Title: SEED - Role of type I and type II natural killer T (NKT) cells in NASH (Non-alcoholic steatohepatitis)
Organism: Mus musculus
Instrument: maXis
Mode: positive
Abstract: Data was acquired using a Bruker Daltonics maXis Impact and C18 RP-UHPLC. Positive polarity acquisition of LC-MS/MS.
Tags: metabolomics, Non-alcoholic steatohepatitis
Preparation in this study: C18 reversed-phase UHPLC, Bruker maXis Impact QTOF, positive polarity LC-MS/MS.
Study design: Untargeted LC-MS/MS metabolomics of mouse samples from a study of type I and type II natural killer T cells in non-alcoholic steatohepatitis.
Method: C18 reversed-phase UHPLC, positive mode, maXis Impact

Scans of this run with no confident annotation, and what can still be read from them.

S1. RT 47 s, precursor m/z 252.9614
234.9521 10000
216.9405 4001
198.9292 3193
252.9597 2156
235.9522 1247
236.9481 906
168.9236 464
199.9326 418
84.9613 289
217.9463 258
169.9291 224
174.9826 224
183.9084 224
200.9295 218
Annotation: Likely inorganic or metal-containing ion. Confidence 0.80.

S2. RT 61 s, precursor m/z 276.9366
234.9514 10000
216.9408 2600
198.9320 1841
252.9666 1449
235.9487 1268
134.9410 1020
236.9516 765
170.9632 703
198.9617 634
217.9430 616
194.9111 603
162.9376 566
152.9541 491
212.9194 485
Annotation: Likely inorganic or metal-containing ion. Confidence 0.80.

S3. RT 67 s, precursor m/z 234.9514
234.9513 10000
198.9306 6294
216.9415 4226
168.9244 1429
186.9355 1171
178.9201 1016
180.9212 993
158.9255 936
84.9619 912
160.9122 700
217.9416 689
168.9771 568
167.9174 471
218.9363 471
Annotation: Likely inorganic or metal-containing ion. Confidence 0.80.

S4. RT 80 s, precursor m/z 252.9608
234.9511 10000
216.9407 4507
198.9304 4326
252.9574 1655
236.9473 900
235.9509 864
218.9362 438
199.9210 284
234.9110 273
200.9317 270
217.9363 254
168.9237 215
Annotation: Likely inorganic or metal-containing ion. Confidence 0.80.

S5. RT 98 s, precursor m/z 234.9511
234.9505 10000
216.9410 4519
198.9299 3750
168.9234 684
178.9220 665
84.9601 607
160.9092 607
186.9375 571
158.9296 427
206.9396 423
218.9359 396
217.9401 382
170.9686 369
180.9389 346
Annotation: Likely inorganic or metal-containing ion. Confidence 0.80.

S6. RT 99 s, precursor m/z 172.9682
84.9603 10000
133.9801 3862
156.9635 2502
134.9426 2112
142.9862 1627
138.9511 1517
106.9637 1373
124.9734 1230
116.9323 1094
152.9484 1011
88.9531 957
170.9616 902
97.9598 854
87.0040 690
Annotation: Likely inorganic or metal-containing ion. Confidence 0.80.

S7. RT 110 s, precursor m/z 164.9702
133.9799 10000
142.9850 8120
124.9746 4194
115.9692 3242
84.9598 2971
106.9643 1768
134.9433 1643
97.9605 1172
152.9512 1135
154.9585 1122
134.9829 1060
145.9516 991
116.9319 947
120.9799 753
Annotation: Likely inorganic or metal-containing ion. Confidence 0.80.

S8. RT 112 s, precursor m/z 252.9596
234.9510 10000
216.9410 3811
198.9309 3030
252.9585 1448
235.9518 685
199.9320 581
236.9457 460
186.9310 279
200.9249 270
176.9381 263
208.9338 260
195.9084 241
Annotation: Likely inorganic or metal-containing ion. Confidence 0.80.

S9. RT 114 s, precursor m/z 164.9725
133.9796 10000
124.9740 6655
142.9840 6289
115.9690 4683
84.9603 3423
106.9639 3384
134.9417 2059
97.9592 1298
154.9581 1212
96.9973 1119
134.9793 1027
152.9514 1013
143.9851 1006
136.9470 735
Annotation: Likely inorganic or metal-containing ion. Confidence 0.80.

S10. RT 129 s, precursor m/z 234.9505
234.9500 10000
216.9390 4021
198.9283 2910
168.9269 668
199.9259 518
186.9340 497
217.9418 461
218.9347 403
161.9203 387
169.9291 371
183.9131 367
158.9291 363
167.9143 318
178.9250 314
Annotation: Likely inorganic or metal-containing ion. Confidence 0.80.

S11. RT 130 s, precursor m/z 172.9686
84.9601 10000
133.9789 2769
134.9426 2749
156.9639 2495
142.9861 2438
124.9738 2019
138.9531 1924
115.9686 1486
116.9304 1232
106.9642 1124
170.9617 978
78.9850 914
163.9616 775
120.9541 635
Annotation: Likely inorganic or metal-containing ion. Confidence 0.80.

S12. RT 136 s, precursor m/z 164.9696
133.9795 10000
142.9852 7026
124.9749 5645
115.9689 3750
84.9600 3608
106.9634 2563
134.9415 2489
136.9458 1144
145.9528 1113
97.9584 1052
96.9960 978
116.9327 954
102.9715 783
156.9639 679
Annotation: Likely inorganic or metal-containing ion. Confidence 0.80.

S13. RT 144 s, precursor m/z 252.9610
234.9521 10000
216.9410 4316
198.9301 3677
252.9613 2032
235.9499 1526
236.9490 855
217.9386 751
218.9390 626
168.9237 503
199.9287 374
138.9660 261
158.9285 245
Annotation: Likely inorganic or metal-containing ion. Confidence 0.80.

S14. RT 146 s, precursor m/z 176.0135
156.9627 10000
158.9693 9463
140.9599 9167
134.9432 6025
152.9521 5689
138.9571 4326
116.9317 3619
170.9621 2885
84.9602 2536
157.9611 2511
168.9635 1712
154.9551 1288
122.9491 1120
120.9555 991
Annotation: Likely inorganic or metal-containing ion. Confidence 0.80.

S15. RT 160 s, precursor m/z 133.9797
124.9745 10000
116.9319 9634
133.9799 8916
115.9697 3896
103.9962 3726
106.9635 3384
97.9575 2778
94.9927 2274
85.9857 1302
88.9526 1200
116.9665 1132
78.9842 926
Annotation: Likely inorganic or metal-containing ion. Confidence 0.80.

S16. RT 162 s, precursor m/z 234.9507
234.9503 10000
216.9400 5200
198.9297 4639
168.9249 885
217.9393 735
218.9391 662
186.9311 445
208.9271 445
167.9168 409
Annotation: Likely inorganic or metal-containing ion. Confidence 0.80.

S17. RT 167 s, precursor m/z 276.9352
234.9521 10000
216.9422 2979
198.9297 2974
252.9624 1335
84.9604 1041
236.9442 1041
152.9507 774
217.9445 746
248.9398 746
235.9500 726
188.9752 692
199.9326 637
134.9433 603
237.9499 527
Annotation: Likely inorganic or metal-containing ion. Confidence 0.80.

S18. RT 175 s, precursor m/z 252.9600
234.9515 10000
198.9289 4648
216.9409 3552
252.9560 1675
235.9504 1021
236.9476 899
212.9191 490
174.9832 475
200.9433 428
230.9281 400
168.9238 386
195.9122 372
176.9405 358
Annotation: Likely inorganic or metal-containing ion. Confidence 0.80.

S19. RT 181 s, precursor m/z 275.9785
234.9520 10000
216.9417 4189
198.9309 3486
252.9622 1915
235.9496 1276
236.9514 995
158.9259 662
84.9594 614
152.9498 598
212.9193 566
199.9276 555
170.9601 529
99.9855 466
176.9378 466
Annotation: Likely inorganic or metal-containing ion. Confidence 0.80.

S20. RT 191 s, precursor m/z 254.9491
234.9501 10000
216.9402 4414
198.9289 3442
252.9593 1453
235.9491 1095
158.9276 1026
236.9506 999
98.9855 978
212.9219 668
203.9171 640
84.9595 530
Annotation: Likely inorganic or metal-containing ion. Confidence 0.80.

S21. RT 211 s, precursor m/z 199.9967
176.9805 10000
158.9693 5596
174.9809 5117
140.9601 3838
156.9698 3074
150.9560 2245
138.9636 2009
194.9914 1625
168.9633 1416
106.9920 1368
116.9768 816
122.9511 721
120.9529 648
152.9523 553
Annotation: Likely inorganic or metal-containing ion. Confidence 0.80.

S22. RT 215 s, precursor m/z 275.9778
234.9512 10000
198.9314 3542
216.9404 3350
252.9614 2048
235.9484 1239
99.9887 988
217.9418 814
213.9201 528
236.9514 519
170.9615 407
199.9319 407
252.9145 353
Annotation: Likely inorganic or metal-containing ion. Confidence 0.80.

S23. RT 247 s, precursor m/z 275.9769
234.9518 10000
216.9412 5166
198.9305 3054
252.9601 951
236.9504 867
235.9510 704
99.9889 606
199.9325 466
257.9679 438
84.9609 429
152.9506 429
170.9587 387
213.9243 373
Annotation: Likely inorganic or metal-containing ion. Confidence 0.80.

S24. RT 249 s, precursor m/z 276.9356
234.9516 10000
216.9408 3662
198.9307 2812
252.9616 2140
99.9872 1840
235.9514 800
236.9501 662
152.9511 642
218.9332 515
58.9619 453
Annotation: Likely inorganic or metal-containing ion. Confidence 0.80.

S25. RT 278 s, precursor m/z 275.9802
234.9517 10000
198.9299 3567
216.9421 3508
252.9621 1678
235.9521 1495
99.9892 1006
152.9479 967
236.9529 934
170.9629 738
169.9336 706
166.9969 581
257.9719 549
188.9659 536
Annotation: Likely inorganic or metal-containing ion. Confidence 0.80.

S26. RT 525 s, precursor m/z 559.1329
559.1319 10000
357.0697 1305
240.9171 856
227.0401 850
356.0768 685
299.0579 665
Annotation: Likely siloxane background ion. This scan alone may not settle the call. Confidence 0.93.

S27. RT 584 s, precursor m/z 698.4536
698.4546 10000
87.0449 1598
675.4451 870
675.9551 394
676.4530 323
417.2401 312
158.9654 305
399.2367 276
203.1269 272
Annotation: Likely siloxane background ion. This scan alone may not settle the call. Confidence 0.93.

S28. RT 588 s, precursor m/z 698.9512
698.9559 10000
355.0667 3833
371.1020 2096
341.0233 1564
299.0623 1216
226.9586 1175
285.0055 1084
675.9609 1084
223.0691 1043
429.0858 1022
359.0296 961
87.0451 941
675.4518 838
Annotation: Likely siloxane background ion. Confidence 0.95.

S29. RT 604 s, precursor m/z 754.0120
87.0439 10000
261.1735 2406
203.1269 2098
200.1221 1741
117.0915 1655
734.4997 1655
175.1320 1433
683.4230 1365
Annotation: No confident formula. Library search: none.
